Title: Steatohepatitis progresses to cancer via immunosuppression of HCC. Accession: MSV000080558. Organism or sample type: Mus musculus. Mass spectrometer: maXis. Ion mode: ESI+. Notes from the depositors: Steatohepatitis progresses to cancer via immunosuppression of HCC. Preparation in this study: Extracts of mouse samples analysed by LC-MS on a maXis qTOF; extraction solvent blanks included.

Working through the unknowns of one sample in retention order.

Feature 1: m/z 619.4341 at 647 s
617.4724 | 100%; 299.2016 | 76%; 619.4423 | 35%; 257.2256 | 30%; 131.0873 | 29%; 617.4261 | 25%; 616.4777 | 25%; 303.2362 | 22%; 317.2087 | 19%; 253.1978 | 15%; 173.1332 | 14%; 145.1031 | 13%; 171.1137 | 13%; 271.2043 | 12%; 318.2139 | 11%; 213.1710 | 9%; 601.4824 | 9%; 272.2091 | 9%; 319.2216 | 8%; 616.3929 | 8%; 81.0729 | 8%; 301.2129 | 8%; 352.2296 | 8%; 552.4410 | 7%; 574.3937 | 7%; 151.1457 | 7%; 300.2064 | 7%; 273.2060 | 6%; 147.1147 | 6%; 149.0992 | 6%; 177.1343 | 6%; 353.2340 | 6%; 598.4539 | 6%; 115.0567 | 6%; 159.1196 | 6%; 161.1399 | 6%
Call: Best ion formula, uncertain: C40H59O5+. This scan alone may not settle the call.

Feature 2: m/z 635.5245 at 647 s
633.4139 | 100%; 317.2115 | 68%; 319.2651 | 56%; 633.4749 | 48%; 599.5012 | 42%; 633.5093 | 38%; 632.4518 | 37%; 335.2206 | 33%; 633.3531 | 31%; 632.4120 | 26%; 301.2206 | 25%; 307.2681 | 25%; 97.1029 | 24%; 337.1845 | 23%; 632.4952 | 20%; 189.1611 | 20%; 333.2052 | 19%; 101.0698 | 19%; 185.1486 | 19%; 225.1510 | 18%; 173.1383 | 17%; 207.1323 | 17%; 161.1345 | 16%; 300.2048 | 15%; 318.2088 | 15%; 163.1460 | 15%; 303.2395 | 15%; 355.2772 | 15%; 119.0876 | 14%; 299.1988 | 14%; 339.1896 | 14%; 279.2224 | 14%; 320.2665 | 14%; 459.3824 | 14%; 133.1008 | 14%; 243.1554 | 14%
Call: Best ion formula, uncertain: C39H71O6+. Much of the strong signal is not assigned to this ion.

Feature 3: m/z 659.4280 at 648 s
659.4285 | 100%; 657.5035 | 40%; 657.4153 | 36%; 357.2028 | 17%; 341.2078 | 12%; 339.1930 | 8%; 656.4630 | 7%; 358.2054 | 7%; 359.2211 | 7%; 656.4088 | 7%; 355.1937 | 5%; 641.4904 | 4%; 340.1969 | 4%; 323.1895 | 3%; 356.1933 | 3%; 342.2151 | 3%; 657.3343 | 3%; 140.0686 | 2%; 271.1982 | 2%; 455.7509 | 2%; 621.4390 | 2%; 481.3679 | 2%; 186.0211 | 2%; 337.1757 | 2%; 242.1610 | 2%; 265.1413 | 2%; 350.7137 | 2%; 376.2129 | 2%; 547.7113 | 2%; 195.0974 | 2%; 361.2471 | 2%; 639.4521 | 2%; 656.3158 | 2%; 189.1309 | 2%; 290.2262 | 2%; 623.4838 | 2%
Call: Best ion formula, uncertain: C40H60NaO6+.

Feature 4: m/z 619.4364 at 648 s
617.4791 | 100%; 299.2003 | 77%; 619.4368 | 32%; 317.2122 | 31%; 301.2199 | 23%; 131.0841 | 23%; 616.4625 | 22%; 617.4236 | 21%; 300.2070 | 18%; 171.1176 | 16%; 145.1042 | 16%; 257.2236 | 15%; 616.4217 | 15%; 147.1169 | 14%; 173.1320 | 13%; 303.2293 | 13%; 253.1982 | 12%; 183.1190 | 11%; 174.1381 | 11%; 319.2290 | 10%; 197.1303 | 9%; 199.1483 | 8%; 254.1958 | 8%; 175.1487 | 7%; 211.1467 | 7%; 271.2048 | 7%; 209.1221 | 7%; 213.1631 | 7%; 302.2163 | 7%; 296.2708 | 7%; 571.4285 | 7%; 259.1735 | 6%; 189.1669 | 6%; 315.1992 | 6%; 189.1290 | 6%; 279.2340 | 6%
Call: Best ion formula, uncertain: C40H59O5+.

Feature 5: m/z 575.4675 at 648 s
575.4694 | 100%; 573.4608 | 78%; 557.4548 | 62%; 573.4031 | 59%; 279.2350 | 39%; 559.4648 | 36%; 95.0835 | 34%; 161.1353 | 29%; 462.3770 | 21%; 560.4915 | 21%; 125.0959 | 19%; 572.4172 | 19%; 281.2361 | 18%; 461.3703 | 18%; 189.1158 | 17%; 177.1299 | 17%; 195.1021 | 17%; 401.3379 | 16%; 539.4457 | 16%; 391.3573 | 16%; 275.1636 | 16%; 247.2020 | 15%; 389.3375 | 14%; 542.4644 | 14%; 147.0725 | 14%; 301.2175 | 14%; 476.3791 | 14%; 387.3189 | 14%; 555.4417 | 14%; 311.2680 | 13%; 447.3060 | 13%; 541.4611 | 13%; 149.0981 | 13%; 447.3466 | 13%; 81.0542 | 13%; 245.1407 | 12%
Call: Best ion formula, uncertain: C36H63O5+. Much of the strong signal is not assigned to this ion.

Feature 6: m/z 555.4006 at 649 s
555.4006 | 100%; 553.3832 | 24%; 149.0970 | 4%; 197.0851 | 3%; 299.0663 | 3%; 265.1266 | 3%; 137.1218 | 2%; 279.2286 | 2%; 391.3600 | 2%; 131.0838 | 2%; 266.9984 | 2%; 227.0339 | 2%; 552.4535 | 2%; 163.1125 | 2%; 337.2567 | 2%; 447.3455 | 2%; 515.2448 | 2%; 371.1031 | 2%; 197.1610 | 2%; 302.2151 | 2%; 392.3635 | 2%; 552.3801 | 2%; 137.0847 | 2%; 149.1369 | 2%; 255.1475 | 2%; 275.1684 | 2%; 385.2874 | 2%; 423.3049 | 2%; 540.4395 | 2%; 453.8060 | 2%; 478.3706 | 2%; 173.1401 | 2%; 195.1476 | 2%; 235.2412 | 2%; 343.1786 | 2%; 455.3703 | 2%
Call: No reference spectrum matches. Formula: undetermined. Fragments with one fitting formula: 163.1125 C11H15O+, 149.0970 C10H13O+.

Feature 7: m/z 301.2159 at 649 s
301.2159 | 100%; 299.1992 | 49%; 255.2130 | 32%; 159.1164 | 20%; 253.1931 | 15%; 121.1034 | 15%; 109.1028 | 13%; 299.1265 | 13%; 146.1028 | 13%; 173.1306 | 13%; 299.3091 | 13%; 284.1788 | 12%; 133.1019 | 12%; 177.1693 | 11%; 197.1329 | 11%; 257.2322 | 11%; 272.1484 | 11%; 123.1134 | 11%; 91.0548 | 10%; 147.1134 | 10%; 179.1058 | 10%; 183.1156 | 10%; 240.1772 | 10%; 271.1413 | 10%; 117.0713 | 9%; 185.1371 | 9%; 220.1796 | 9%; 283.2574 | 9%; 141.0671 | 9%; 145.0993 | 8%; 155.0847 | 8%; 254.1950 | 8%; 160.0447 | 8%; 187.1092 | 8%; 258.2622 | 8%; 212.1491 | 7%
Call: Composition C20H29O2+; not identified further.

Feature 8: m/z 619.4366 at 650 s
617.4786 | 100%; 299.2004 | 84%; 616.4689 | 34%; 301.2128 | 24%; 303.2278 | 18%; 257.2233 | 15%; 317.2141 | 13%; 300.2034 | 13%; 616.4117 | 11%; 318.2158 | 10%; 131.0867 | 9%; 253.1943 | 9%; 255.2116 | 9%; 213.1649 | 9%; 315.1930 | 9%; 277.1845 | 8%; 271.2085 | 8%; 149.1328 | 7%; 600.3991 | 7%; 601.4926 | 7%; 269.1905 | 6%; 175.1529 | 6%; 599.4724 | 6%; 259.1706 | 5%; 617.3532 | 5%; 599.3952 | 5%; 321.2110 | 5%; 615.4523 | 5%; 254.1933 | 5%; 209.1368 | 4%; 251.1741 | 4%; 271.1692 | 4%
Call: Best ion formula, uncertain: C40H59O5+. This scan alone may not settle the call.

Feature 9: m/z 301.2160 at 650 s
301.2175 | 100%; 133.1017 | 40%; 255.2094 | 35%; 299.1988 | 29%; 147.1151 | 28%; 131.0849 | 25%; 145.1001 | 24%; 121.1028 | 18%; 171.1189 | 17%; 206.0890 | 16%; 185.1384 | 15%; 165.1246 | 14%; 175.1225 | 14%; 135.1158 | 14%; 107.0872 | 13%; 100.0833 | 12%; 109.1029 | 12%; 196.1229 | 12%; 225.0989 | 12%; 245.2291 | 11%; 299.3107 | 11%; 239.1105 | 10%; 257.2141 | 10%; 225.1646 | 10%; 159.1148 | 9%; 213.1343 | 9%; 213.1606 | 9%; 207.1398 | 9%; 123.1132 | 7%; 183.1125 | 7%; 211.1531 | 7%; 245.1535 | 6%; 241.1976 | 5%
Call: Composition C20H29O2+; not identified further.

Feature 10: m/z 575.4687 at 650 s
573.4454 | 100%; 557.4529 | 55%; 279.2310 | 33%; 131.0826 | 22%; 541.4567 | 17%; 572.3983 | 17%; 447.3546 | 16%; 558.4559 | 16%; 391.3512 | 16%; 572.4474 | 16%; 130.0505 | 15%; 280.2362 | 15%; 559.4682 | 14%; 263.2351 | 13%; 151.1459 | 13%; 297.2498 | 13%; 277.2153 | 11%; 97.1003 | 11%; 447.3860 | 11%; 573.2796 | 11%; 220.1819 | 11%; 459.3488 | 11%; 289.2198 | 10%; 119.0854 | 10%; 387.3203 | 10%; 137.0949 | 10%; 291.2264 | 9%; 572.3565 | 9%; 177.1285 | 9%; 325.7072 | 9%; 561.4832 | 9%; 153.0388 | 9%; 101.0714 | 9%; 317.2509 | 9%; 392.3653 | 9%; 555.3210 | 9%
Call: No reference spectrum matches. Formula: undetermined. Fragments with one fitting formula: 130.0505 C5H8NO3+, 119.0854 C9H11+, 101.0714 C4H9N2O+, 97.1003 C7H13+.

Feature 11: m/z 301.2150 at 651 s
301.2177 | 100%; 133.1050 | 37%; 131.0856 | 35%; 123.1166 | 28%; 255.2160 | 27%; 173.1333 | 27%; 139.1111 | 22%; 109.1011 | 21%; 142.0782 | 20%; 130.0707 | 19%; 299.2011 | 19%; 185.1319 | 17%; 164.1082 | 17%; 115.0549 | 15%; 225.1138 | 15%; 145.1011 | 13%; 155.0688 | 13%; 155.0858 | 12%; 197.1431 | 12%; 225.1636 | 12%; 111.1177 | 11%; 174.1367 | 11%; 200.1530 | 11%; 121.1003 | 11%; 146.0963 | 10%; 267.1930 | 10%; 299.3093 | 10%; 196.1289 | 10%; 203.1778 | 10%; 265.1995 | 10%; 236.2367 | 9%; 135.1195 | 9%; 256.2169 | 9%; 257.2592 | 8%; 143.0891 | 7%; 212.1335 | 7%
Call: Best ion formula, uncertain: C20H29O2+.

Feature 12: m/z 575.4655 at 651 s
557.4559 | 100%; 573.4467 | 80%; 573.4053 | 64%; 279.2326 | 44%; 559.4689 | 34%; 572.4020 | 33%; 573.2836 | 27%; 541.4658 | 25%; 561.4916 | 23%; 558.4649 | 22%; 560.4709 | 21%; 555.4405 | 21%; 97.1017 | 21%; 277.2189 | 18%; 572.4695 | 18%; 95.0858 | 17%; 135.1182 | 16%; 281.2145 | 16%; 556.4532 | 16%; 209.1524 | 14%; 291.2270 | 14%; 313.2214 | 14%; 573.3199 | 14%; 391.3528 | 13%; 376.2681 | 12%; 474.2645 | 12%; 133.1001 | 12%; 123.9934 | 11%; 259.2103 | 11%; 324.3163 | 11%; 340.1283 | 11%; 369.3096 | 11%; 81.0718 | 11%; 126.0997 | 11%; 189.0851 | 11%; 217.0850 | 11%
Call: Best ion formula, uncertain: C36H63O5+.

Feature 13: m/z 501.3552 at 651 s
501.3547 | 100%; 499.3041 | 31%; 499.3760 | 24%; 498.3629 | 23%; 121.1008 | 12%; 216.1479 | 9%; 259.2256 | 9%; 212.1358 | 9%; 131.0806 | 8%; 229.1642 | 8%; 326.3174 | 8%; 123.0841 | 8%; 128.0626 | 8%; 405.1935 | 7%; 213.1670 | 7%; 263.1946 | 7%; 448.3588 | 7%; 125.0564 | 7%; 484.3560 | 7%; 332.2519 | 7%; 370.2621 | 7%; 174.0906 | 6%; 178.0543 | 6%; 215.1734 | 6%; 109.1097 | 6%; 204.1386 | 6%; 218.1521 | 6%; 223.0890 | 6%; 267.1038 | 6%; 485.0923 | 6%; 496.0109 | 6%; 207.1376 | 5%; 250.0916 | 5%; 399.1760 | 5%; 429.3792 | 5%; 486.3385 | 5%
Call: Best ion formula, uncertain: C31H49O5+. This scan alone may not settle the call.

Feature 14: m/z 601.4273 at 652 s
301.2172 | 100% C20H29O2+; 599.4373 | 44%; 255.2124 | 38%; 173.1341 | 35%; 601.4185 | 25% precursor; 598.4549 | 21%; 319.2268 | 12% C20H31O3+; 107.0862 | 12% C8H11+; 257.2255 | 11% C19H29+; 299.2012 | 10% C20H27O2+; 302.2244 | 10% C20H30O2+•; 256.2112 | 9%; 253.1939 | 9% C19H25+; 143.0845 | 8%; 185.1399 | 8%; 599.3290 | 8%; 303.2302 | 8% C20H31O2+; 467.3121 | 7%; 109.1028 | 7%; 147.1164 | 7% C11H15+; 193.1265 | 7%; 597.1490 | 7%; 408.2393 | 7%; 300.2103 | 6%; 361.3338 | 6%; 184.0747 | 6%; 135.1173 | 6% C10H15+; 252.1792 | 6%; 318.2075 | 6%; 582.3917 | 6%; 175.1546 | 5%; 324.1509 | 5%; 133.1060 | 5%; 172.1218 | 5%; 246.1597 | 5%; 327.2245 | 5%
Call: Best ion formula, uncertain: C40H57O4+. This scan alone may not settle the call.

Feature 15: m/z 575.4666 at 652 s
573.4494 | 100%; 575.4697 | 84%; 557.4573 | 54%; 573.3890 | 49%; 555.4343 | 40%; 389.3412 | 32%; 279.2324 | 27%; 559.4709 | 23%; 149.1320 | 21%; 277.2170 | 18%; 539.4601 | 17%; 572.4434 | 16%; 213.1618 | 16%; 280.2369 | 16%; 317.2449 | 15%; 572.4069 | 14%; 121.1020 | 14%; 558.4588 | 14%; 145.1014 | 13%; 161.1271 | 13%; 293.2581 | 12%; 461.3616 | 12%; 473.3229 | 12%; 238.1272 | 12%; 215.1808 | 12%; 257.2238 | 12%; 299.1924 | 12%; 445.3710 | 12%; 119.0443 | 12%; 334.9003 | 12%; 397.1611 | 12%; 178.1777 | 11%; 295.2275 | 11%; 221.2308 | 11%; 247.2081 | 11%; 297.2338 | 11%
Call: Best ion formula, uncertain: C36H63O5+.

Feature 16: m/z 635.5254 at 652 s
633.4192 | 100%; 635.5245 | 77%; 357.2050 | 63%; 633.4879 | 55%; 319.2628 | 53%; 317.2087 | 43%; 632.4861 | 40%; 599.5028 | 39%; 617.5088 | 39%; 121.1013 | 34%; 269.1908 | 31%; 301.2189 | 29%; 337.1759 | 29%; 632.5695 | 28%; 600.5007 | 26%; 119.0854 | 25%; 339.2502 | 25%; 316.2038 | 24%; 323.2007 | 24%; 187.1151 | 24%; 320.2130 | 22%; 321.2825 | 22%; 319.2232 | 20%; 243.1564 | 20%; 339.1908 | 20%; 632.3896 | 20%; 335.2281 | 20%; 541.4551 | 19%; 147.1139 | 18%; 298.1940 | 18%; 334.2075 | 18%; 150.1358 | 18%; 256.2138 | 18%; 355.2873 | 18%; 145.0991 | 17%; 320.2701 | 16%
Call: Best ion formula, uncertain: C39H71O6+.
